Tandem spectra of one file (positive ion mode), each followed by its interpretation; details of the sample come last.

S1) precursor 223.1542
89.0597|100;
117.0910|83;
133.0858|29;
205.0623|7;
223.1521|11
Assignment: Tentatively 3,6,9,12-Tetraoxatetradecan-1-ol, CCOCCOCCOCCOCCO (C10H22O5, [M+H]+). Class: Organooxygen compounds. Estimated probability 0.57. Retention time: 3.5 min.
Peak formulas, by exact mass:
- 223.1521: C10H23O5+ (precursor)
- 133.0858: C6H13O3+
- 117.0910: C6H13O2+
- 89.0597: C4H9O2+
Chance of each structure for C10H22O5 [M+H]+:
- 3,6,9,12-Tetraoxatetradecan-1-ol, CCOCCOCCOCCOCCO, p=0.57
- other, p=0.43

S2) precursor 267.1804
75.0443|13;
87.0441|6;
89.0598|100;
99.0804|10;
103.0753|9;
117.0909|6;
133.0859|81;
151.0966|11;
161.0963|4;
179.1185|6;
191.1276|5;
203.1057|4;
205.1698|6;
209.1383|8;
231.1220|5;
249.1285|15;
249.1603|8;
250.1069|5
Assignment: Ranked ion formulas (unconfirmed): C12H27O6+ (67% of fragment height). If right, neutral C12H26O6, [M+H]+. If C12H27O6+: main product ions: 209.1383 C9H21O5+, 191.1276 C9H19O4+, 151.0966 C6H15O4+, 133.0859 C6H13O3+, 117.0909 C6H13O2+, 103.0753 C5H11O2+, 99.0804 C6H11O+, 89.0598 C4H9O2+, 87.0441 C4H7O2+, 75.0443 C3H7O2+. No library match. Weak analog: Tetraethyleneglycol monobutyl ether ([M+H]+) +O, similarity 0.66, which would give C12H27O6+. Retention time: 3.6 min.

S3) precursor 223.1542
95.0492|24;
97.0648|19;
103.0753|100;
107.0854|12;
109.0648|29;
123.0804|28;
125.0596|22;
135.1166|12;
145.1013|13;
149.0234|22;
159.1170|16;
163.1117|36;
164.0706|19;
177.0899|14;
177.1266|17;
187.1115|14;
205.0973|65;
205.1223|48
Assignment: Tentatively Tetraglyme, COCCOCCOCCOCCOC or a related isomer (C10H22O5, [M+H]+). Retention time: 3.8 min.

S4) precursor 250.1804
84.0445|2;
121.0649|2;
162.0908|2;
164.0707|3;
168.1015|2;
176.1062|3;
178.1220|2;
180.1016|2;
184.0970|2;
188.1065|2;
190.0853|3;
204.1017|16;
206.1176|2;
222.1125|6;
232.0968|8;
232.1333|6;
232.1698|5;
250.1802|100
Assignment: Best ion formula, uncertain: C15H24NO2+. Retention time: 3.8 min.

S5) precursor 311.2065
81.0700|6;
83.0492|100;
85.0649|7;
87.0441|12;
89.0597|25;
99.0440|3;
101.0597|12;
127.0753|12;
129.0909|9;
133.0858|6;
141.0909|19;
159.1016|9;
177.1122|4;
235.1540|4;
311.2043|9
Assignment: Composition C14H31O7+; not identified further. A better scan would help confirm this. Estimated probability 0.96. Retention time: 3.9 min.
Peak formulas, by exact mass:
- 311.2043: C14H31O7+ (precursor)
- 235.1540: C11H23O5+
- 159.1016: C8H15O3+
- 141.0909: C8H13O2+
- 133.0858: C6H13O3+
- 129.0909: C7H13O2+
- 127.0753: C7H11O2+
- 101.0597: C5H9O2+
- 89.0597: C4H9O2+
- 87.0441: C4H7O2+
- 85.0649: C5H9O+
- 83.0492: C5H7O+
- 81.0700: C6H9+

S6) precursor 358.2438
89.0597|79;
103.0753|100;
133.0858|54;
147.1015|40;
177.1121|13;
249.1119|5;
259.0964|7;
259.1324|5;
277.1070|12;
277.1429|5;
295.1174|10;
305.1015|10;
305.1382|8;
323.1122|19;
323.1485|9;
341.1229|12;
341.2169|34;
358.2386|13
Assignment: Tentatively COCCOCCOCCOCCOCCOCCOCCO or a related isomer (C15H32O8, [M+NH4]+). Class: Organooxygen compounds. Estimated probability 0.51. Retention time: 4.0 min.
Peak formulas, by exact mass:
- 341.2169: C15H33O8+
- 177.1121: C8H17O4+
- 147.1015: C7H15O3+
- 133.0858: C6H13O3+
- 103.0753: C5H11O2+
- 89.0597: C4H9O2+
Chance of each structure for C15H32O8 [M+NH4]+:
- COCCOCCOCCOCCOCCOCCOCCO, p=0.40
- other, p=0.60

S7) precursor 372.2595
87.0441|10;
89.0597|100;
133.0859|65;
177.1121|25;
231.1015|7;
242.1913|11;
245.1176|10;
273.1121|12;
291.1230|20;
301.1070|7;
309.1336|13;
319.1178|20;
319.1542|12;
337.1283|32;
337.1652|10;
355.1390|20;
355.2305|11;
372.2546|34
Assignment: Best ion formula, uncertain: C16H38NO8+. This ion alone may not settle the call. Estimated probability 0.78. Retention time: 4.3 min.
Peak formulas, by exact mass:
- 177.1121: C8H17O4+
- 133.0859: C6H13O3+
- 89.0597: C4H9O2+
- 87.0441: C4H7O2+

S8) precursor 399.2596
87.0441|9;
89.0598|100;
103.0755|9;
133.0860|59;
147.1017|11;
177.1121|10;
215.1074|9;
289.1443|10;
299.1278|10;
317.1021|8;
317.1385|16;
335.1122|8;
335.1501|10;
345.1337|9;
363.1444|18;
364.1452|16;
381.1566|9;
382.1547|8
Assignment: Best ion formula, uncertain: C18H39O9+. Estimated probability 0.54. Retention time: 4.5 min.
Peak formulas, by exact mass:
- 215.1074: C14H15O2+
- 177.1121: C8H17O4+
- 147.1017: C7H15O3+
- 133.0860: C6H13O3+
- 103.0755: C5H11O2+
- 89.0598: C4H9O2+
- 87.0441: C4H7O2+
Chance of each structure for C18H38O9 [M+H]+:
- OCCOCCOCCOCCCOCCCOCCOCCOCCO, p=0.09
- COCCOCCOCCOCCOCCOCCOCCOCCOC, p=0.05
- 3,6,9,12,15,18,21,24-octaoxahexacosan-1-ol, CCOCCOCCOCCOCCOCCOCCOCCOCCO, p=0.04
- OCCOCCOCCOCCCCOCCOCCOCCOCCO, p=0.03
- other, p=0.79

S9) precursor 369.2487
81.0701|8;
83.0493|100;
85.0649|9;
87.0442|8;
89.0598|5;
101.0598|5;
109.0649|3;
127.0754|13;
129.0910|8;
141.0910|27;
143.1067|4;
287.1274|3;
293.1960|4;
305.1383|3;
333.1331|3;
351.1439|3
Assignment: C17H37O8+; most likely C17H36O8 as [M+H]+. No structure assigned. Estimated probability 0.80. Retention time: 4.6 min.
Peak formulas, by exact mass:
- 141.0910: C8H13O2+
- 129.0910: C7H13O2+
- 127.0754: C7H11O2+
- 101.0598: C5H9O2+
- 89.0598: C4H9O2+
- 87.0442: C4H7O2+
- 85.0649: C5H9O+
- 83.0493: C5H7O+
- 81.0701: C6H9+
Chance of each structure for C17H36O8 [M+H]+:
- pentaerythritol propoxylate (5/4 PO/OH), CC(O)COCC(COCC(C)O)(COCC(C)O)COCC(C)O, p=0.30
- OCCCOCC(COCCCO)(COCCCO)COCCCO, p=0.14
- COCCOCC(COCCOC)(COCCOC)COCCOC, p=0.04
- CC(CO)OCC(COC(C)CO)(COC(C)CO)COC(C)CO, p=0.03
- other, p=0.49

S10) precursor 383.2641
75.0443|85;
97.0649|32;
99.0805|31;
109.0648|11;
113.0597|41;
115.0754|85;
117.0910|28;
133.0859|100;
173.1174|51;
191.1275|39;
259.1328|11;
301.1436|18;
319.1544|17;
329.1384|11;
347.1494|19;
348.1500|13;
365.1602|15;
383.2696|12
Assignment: Tentatively CC(O)COC(C)COCC(COCC(C)OC(C)CO)OCC(C)O or a related isomer (C18H38O8, [M+H]+). Estimated probability 0.50. Retention time: 5.1 min.
Peak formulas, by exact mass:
- 191.1275: C9H19O4+
- 173.1174: C9H17O3+
- 133.0859: C6H13O3+
- 117.0910: C6H13O2+
- 115.0754: C6H11O2+
- 113.0597: C6H9O2+
- 109.0648: C7H9O+
- 99.0805: C6H11O+
- 97.0649: C6H9O+
- 75.0443: C3H7O2+

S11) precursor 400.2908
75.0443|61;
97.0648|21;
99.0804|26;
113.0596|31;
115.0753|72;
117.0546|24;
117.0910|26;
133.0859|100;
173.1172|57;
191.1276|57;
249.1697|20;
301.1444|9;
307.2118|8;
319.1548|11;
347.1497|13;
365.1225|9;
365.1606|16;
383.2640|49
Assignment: Tentatively CC(O)COC(C)COCC(COCC(C)OC(C)CO)OCC(C)O or a related isomer (C18H38O8, [M+NH4]+). Estimated probability 0.51. Retention time: 5.1 min.
Peak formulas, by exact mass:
- 383.2640: C18H39O8+
- 307.2118: C15H31O6+
- 191.1276: C9H19O4+
- 173.1172: C9H17O3+
- 133.0859: C6H13O3+
- 117.0910: C6H13O2+
- 117.0546: C5H9O3+
- 115.0753: C6H11O2+
- 113.0596: C6H9O2+
- 99.0804: C6H11O+
- 97.0648: C6H9O+
- 75.0443: C3H7O2+

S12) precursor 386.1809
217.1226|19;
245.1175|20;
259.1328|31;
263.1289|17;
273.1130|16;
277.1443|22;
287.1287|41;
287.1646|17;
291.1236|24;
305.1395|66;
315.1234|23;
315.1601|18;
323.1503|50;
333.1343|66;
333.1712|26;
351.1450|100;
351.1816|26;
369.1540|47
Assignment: C18H28NO8+; most likely C18H24O8 as [M+NH4]+. No structure assigned. Retention time: 5.2 min.

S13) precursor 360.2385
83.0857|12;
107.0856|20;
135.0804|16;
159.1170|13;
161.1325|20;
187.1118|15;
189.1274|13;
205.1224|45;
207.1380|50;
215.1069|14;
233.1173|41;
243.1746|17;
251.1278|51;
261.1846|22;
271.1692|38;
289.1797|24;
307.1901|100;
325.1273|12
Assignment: C18H34NO6+; most likely C18H30O6 as [M+NH4]+. No structure assigned. Estimated probability 0.89. Retention time: 5.3 min.
Peak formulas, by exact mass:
- 307.1901: C18H27O4+
- 289.1797: C18H25O3+
- 271.1692: C18H23O2+
- 261.1846: C17H25O2+
- 243.1746: C17H23O+
- 189.1274: C13H17O+
- 187.1118: C13H15O+
- 161.1325: C12H17+
- 159.1170: C12H15+
- 135.0804: C9H11O+
- 107.0856: C8H11+
- 83.0857: C6H11+

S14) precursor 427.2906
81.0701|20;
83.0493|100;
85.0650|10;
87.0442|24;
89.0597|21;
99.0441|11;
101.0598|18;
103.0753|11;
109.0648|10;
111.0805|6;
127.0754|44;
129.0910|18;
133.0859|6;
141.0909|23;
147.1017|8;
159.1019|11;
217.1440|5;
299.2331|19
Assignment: Tentatively CC(O)COCC(COCC(C)O)(COCC(C)O)COCC(C)OCC(C)O or a related isomer (C20H42O9, [M+H]+). Estimated probability 0.50. Retention time: 5.4 min.
Peak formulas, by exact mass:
- 217.1440: C11H21O4+
- 159.1019: C8H15O3+
- 147.1017: C7H15O3+
- 141.0909: C8H13O2+
- 133.0859: C6H13O3+
- 129.0910: C7H13O2+
- 127.0754: C7H11O2+
- 111.0805: C7H11O+
- 109.0648: C7H9O+
- 103.0753: C5H11O2+
- 101.0598: C5H9O2+
- 99.0441: C5H7O2+
- 89.0597: C4H9O2+
- 87.0442: C4H7O2+
- 85.0650: C5H9O+
- 83.0493: C5H7O+
- 81.0701: C6H9+
Chance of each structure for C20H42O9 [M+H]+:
- CC(O)COCC(COCC(C)O)(COCC(C)O)COCC(C)OCC(C)O, p=0.44
- CC(O)COCC(CO)(COCC(C)OCC(C)O)COCC(C)OCC(C)O, p=0.18
- other, p=0.38

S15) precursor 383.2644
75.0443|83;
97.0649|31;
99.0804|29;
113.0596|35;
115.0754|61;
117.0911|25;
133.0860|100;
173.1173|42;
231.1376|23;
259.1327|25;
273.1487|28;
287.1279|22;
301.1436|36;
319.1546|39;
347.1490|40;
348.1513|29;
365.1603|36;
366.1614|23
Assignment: C18H39O8+; most likely C18H38O8 as [M+H]+. No structure assigned. Estimated probability 0.87. Retention time: 5.4 min.
Peak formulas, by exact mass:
- 173.1173: C9H17O3+
- 133.0860: C6H13O3+
- 117.0911: C6H13O2+
- 115.0754: C6H11O2+
- 113.0596: C6H9O2+
- 99.0804: C6H11O+
- 97.0649: C6H9O+
- 75.0443: C3H7O2+

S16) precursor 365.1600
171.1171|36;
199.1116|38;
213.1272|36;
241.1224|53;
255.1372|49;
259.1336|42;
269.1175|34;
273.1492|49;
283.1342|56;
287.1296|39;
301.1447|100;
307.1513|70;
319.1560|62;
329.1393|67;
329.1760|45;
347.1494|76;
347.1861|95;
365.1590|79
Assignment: C19H25O7+; most likely C19H24O7 as [M+H]+. No structure assigned. Estimated probability 0.88. Retention time: 5.4 min.
Peak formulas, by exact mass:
- 365.1590: C19H25O7+ (precursor)
- 347.1494: C19H23O6+
- 273.1492: C17H21O3+
- 269.1175: C17H17O3+
- 259.1336: C16H19O3+
- 255.1372: C17H19O2+
- 241.1224: C16H17O2+
- 213.1272: C15H17O+
- 199.1116: C14H15O+
- 171.1171: C13H15+

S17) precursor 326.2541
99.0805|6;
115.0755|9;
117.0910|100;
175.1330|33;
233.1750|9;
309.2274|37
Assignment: Tentatively PPG (5), CC(O)COC(C)COC(C)COC(C)COC(C)CO or a related isomer (C15H32O6, [M+NH4]+). Class: Organooxygen compounds. Estimated probability 0.57. Retention time: 5.5 min.
Peak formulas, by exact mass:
- 309.2274: C15H33O6+
- 233.1750: C12H25O4+
- 175.1330: C9H19O3+
- 117.0910: C6H13O2+
- 115.0755: C6H11O2+
- 99.0805: C6H11O+
Chance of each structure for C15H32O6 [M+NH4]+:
- PPG (5), CC(O)COC(C)COC(C)COC(C)COC(C)CO, p=0.33
- OCCCOCCCOCCCOCCCOCCCO, p=0.22
- CC(O)COCC(C)OCC(C)OCC(C)OCC(C)O (in silico), p=0.06
- CC(O)COC(C)COCC(C)OCC(C)OCC(C)O, p=0.04
- CC(O)COCC(C)OC(C)COCC(C)OC(C)CO, p=0.03
- other, p=0.32

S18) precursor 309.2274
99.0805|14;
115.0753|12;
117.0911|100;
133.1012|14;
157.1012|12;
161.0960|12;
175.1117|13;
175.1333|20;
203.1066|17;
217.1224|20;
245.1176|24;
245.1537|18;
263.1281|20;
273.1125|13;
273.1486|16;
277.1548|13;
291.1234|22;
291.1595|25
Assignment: C15H33O6+; most likely C15H32O6 as [M+H]+. No structure assigned. Retention time: 5.6 min.

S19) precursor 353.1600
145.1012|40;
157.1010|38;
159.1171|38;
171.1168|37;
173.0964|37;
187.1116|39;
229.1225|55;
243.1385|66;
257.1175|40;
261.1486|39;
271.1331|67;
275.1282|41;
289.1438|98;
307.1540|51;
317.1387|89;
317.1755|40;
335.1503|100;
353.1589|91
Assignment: C18H25O7+; most likely C18H24O7 as [M+H]+. No structure assigned. Estimated probability 0.93. Retention time: 5.7 min.
Peak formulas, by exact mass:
- 353.1589: C18H25O7+ (precursor)
- 317.1387: C18H21O5+
- 307.1540: C17H23O5+
- 289.1438: C17H21O4+
- 275.1282: C16H19O4+
- 271.1331: C17H19O3+
- 261.1486: C16H21O3+
- 257.1175: C16H17O3+
- 243.1385: C16H19O2+
- 229.1225: C15H17O2+
- 187.1116: C13H15O+
- 173.0964: C12H13O+
- 171.1168: C13H15+
- 159.1171: C12H15+
- 157.1010: C12H13+
- 145.1012: C11H13+

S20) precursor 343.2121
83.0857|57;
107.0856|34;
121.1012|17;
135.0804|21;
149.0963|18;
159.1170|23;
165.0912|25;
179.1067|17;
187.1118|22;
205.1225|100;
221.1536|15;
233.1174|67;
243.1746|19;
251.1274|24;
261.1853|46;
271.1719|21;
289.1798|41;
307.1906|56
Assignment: Best ion formula, uncertain: C18H31O6+. Estimated probability 0.81. Retention time: 5.7 min.
Peak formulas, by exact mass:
- 307.1906: C18H27O4+
- 289.1798: C18H25O3+
- 261.1853: C17H25O2+
- 243.1746: C17H23O+
- 221.1536: C14H21O2+
- 187.1118: C13H15O+
- 179.1067: C11H15O2+
- 165.0912: C10H13O2+
- 159.1170: C12H15+
- 149.0963: C10H13O+
- 135.0804: C9H11O+
- 121.1012: C9H13+
- 107.0856: C8H11+
- 83.0857: C6H11+

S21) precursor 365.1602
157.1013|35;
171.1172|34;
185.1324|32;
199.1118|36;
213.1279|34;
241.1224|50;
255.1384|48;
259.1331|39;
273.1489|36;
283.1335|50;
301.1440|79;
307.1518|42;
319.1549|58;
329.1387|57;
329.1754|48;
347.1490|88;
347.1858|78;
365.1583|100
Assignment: C19H25O7+; most likely C19H24O7 as [M+H]+. No structure assigned. Estimated probability 0.88. Retention time: 5.7 min.
Peak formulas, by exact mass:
- 365.1583: C19H25O7+ (precursor)
- 347.1490: C19H23O6+
- 329.1387: C19H21O5+
- 319.1549: C18H23O5+
- 301.1440: C18H21O4+
- 283.1335: C18H19O3+
- 273.1489: C17H21O3+
- 259.1331: C16H19O3+
- 255.1384: C17H19O2+
- 241.1224: C16H17O2+
- 213.1279: C15H17O+
- 199.1118: C14H15O+
- 185.1324: C14H17+
- 171.1172: C13H15+
- 157.1013: C12H13+

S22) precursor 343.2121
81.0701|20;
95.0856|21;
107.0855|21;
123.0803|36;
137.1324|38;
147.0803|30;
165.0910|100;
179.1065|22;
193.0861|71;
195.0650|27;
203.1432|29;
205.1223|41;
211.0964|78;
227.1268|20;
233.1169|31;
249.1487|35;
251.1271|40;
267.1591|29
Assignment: C18H31O6+; most likely C18H30O6 as [M+H]+. No structure assigned. Estimated probability 0.79. Retention time: 5.8 min.
Peak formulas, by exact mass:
- 267.1591: C15H23O4+
- 249.1487: C15H21O3+
- 227.1268: C12H19O4+
- 211.0964: C11H15O4+
- 179.1065: C11H15O2+
- 165.0910: C10H13O2+
- 147.0803: C10H11O+
- 137.1324: C10H17+
- 123.0803: C8H11O+
- 107.0855: C8H11+
- 95.0856: C7H11+
- 81.0701: C6H9+

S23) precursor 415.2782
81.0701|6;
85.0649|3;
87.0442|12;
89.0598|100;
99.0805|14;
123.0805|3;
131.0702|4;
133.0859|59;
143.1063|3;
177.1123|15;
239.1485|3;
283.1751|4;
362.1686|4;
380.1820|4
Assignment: Low-mass fragments fit 133.0859 C6H13O3+, 99.0805 C6H11O+, 89.0598 C4H9O2+, 87.0442 C4H7O2+, 81.0701 C6H9+. Often a marker: 133.0859 (polyethylene glycol unit), 89.0598 (polyethylene glycol unit); isomers are possible. Formula: undetermined. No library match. Retention time: 5.9 min.

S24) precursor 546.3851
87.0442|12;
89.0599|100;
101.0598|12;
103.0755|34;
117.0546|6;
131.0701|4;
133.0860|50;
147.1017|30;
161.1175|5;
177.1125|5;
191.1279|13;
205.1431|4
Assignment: Best ion formula, uncertain: C25H56NO11+. Estimated probability 0.61. Retention time: 6.2 min.
Peak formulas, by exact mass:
- 205.1431: C10H21O4+
- 191.1279: C9H19O4+
- 177.1125: C8H17O4+
- 161.1175: C8H17O3+
- 147.1017: C7H15O3+
- 133.0860: C6H13O3+
- 117.0546: C5H9O3+
- 103.0755: C5H11O2+
- 101.0598: C5H9O2+
- 89.0599: C4H9O2+
- 87.0442: C4H7O2+
Chance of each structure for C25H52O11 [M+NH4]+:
- CCCCOCCOCCOCCOCCOCCOCCOCCOCCOCCOCCOC, p=0.24
- other, p=0.76

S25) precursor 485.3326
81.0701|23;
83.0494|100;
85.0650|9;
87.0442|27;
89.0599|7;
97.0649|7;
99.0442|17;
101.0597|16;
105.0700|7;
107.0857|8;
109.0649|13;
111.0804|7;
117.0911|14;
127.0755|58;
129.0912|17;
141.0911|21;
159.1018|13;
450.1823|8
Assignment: C23H49O10+; most likely C23H48O10 as [M+H]+. No structure assigned. Class: Organooxygen compounds. Estimated probability 0.89. Retention time: 6.2 min.
Peak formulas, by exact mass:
- 159.1018: C8H15O3+
- 141.0911: C8H13O2+
- 129.0912: C7H13O2+
- 127.0755: C7H11O2+
- 117.0911: C6H13O2+
- 111.0804: C7H11O+
- 109.0649: C7H9O+
- 107.0857: C8H11+
- 105.0700: C8H9+
- 101.0597: C5H9O2+
- 99.0442: C5H7O2+
- 97.0649: C6H9O+
- 89.0599: C4H9O2+
- 87.0442: C4H7O2+
- 85.0650: C5H9O+
- 83.0494: C5H7O+
- 81.0701: C6H9+

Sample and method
Source given for the study: environmental samples
Mass spectrometer: Q Exactive
Preparation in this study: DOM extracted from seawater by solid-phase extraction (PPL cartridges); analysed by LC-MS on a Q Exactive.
Setting: coral reef
Method: Q Exactive LC-MS
Extract: solid-phase extraction (PPL)
Material: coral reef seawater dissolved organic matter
Title: DOM - Curacao Coral Reef
Repository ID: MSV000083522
